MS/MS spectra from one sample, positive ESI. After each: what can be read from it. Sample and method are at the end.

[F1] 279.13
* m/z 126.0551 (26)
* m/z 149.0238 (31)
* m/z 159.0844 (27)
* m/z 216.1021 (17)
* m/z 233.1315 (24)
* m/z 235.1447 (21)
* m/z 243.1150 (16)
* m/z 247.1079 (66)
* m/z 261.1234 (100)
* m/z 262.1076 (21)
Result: By mass alone: 126.0551 C6H8NO2+. Observed at 2.5 min.

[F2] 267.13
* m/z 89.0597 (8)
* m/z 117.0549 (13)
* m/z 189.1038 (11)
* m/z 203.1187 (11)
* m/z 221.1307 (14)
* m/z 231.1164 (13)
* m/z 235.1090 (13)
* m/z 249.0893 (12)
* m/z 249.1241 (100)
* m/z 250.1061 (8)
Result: By mass alone: 117.0549 C5H9O3+, 89.0597 C4H9O2+. Observed at 2.2 min.

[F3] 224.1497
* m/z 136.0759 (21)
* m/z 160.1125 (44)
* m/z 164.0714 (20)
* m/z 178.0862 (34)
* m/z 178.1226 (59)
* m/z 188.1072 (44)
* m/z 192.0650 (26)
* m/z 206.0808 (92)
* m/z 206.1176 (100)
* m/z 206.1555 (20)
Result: Reads as inorganic or metal-containing ion. This scan alone may not settle the call. Observed at 2.2 min.

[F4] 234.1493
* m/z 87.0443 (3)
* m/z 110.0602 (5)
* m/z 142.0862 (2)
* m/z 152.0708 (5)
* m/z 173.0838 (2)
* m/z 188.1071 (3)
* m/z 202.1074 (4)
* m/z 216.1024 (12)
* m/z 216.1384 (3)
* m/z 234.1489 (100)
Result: By mass alone: 152.0708 C8H10NO2+, 142.0862 C7H12NO2+, 110.0602 C6H8NO+, 87.0443 C4H7O2+. Observed at 2.4 min.

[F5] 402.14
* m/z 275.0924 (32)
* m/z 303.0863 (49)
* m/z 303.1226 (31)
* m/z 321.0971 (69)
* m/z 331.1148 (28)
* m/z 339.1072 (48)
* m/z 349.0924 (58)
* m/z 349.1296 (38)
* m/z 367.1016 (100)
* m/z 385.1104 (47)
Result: Unassigned. Observed at 2.5 min.

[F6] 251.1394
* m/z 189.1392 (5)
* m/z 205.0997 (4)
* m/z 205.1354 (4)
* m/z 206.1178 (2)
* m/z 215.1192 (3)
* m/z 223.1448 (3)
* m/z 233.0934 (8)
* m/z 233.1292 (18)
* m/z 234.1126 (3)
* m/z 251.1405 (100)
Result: Unknown. Observed at 2.2 min.

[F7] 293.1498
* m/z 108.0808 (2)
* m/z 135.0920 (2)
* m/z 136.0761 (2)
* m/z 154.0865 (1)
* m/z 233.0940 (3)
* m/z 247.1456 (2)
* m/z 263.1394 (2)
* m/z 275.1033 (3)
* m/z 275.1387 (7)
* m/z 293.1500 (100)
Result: By mass alone: 154.0865 C8H12NO2+, 136.0761 C8H10NO+, 135.0920 C8H11N2+, 108.0808 C7H10N+. Often a marker: 136.0761 (tyrosine immonium); isomers are possible. Observed at 2.3 min.

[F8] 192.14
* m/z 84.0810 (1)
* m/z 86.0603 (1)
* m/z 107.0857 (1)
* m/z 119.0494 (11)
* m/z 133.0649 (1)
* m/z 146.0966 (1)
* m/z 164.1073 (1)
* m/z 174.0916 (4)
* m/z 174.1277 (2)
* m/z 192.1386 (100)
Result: By mass alone: 174.1277 C12H16N+, 164.1073 C10H14NO+, 146.0966 C10H12N+, 107.0857 C8H11+, 86.0603 C4H8NO+, 84.0810 C5H10N+. Observed at 2.2 min.

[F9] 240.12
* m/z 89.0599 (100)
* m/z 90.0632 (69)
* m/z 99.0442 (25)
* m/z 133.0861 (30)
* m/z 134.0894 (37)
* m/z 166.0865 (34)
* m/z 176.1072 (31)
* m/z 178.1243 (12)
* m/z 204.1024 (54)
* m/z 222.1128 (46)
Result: By mass alone: 133.0861 C6H13O3+, 99.0442 C5H7O2+, 89.0599 C4H9O2+. Often a marker: 133.0861 (polyethylene glycol unit), 89.0599 (polyethylene glycol unit); isomers are possible. Observed at 2.4 min.

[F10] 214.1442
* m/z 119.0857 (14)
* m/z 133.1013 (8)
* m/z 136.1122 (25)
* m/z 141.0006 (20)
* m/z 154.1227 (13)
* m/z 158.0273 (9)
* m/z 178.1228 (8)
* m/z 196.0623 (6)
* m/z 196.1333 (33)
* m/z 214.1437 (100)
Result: By mass alone: 154.1227 C9H16NO+, 136.1122 C9H14N+. Observed at 2.3 min.

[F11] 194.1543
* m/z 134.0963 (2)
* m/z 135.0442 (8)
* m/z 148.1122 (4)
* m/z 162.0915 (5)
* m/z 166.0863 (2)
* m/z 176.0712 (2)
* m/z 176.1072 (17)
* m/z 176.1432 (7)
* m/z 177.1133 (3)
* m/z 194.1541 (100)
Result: By mass alone: 148.1122 C10H14N+, 134.0963 C9H12N+. Observed at 2.4 min.

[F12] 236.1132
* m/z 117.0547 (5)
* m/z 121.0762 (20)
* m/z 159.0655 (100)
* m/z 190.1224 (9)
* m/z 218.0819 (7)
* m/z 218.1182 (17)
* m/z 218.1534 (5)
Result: By mass alone: 159.0655 C7H11O4+, 121.0762 C7H9N2+, 117.0547 C5H9O3+. Observed at 2.5 min.

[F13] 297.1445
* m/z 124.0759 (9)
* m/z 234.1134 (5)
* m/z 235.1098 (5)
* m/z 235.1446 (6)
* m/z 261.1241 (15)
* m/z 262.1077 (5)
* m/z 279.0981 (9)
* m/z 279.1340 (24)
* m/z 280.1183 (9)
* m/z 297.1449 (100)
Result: By mass alone: 124.0759 C7H10NO+. Observed at 2.4 min.

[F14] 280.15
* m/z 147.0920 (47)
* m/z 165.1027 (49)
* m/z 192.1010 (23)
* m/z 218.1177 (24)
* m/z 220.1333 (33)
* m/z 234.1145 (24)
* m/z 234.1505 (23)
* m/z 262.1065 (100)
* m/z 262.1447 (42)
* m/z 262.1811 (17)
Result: By mass alone: 165.1027 C9H13N2O+, 147.0920 C9H11N2+. Observed at 2.1 min.

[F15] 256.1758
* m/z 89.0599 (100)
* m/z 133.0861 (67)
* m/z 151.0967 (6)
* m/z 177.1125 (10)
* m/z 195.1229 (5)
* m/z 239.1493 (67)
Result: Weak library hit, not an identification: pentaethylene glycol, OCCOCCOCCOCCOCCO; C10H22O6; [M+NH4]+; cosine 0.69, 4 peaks. By mass alone: 151.0967 C6H15O4+. Observed at 2.3 min.

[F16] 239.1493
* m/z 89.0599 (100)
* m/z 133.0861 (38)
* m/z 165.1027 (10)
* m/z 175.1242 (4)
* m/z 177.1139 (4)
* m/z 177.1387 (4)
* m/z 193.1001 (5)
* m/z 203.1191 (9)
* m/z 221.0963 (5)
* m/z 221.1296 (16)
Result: By mass alone: 165.1027 C9H13N2O+, 133.0861 C6H13O3+, 89.0599 C4H9O2+. Often a marker: 133.0861 (polyethylene glycol unit), 89.0599 (polyethylene glycol unit); isomers are possible. Observed at 2.2 min.

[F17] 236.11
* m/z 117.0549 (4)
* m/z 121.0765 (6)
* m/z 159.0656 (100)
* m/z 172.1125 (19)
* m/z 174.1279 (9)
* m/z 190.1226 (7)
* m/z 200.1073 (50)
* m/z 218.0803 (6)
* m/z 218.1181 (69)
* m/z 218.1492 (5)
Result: By mass alone: 174.1279 C12H16N+, 172.1125 C12H14N+. Observed at 2.4 min.

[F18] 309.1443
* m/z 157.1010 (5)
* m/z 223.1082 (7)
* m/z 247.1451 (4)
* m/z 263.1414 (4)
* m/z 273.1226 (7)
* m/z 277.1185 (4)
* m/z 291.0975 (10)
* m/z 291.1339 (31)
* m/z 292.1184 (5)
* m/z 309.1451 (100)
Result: By mass alone: 157.1010 C12H13+. Observed at 2.5 min.

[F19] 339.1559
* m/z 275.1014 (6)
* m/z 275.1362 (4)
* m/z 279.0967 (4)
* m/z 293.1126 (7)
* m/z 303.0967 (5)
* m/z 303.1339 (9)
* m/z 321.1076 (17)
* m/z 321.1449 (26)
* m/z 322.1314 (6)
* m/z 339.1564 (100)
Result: Not annotated. Observed at 2.1 min.

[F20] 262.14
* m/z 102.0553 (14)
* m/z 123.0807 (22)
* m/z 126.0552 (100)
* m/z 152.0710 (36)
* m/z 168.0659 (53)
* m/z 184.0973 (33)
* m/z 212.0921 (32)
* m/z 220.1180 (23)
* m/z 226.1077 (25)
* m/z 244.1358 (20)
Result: By mass alone: 168.0659 C8H10NO3+, 152.0710 C8H10NO2+, 126.0552 C6H8NO2+, 123.0807 C8H11O+, 102.0553 C4H8NO2+. Observed at 2.1 min.

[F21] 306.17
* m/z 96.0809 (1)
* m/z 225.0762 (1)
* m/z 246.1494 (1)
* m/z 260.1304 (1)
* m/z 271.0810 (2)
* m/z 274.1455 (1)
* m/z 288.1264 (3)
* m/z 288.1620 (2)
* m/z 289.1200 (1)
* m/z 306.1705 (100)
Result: By mass alone: 96.0809 C6H10N+. Observed at 2.3 min.

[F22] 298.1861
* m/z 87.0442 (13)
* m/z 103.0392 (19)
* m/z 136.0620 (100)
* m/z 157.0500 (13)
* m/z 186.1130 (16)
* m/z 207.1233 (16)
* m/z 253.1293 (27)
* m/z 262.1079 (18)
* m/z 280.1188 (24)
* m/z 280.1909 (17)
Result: By mass alone: 136.0620 C5H6N5+, 87.0442 C4H7O2+. Often a marker: 136.0620 (protonated adenine); isomers are possible. Observed at 2.5 min.

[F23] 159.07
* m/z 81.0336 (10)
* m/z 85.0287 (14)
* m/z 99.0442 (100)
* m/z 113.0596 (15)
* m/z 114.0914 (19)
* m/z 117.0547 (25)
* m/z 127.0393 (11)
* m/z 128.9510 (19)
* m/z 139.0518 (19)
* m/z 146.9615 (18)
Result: Reads as inorganic or metal-containing ion. This scan alone may not settle the call. Observed at 2.4 min.

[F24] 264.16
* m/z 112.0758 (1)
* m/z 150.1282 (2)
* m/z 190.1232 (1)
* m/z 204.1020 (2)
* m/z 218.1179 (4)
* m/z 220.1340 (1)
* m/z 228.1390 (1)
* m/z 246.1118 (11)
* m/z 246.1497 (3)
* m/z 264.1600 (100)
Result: By mass alone: 150.1282 C10H16N+, 112.0758 C6H10NO+. Observed at 2.2 min.

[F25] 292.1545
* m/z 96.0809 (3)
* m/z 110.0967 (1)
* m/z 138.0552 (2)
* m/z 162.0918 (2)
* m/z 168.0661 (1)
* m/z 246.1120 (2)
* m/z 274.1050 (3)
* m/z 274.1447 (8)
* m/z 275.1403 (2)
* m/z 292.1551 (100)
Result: By mass alone: 168.0661 C8H10NO3+, 138.0552 C7H8NO2+, 110.0967 C7H12N+, 96.0809 C6H10N+. Observed at 2.2 min.

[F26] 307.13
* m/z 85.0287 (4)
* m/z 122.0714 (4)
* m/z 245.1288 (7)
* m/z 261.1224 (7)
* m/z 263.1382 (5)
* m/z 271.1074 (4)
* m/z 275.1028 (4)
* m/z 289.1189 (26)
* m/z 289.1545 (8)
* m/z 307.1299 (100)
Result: By mass alone: 122.0714 C6H8N3+, 85.0287 C4H5O2+. Observed at 2.3 min.

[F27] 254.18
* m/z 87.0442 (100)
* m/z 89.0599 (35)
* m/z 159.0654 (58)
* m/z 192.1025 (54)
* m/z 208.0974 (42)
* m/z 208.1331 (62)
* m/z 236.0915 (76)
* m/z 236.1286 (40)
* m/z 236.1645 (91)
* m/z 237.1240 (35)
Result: No confident match or formula. Observed at 2.4 min.

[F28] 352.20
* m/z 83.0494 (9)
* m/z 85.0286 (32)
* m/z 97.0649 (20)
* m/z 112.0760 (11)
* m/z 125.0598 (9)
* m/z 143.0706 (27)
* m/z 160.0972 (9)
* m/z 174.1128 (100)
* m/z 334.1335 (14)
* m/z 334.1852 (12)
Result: By mass alone: 174.1128 C8H16NO3+, 160.0972 C7H14NO3+, 143.0706 C7H11O3+, 125.0598 C7H9O2+, 112.0760 C6H10NO+, 97.0649 C6H9O+, 85.0286 C4H5O2+, 83.0494 C5H7O+. Observed at 2.3 min.

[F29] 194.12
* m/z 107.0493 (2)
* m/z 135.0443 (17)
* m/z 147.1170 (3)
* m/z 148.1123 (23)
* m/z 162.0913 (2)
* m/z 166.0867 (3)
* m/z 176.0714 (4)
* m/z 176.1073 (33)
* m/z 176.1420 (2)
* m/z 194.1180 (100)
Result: Not annotated. Observed at 2.1 min.

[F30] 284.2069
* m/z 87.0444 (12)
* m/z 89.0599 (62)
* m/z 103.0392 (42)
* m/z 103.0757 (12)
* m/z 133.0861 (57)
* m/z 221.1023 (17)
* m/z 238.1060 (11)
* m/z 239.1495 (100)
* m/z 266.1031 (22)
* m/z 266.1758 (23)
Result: No annotation. Observed at 2.5 min.

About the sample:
Source given for the study: environmental samples
Instrument: Q Exactive
Preparation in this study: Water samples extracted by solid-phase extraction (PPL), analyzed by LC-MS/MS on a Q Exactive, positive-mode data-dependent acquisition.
Extract: solid-phase extraction (PPL)
Setting: coral reef, Moorea
Material: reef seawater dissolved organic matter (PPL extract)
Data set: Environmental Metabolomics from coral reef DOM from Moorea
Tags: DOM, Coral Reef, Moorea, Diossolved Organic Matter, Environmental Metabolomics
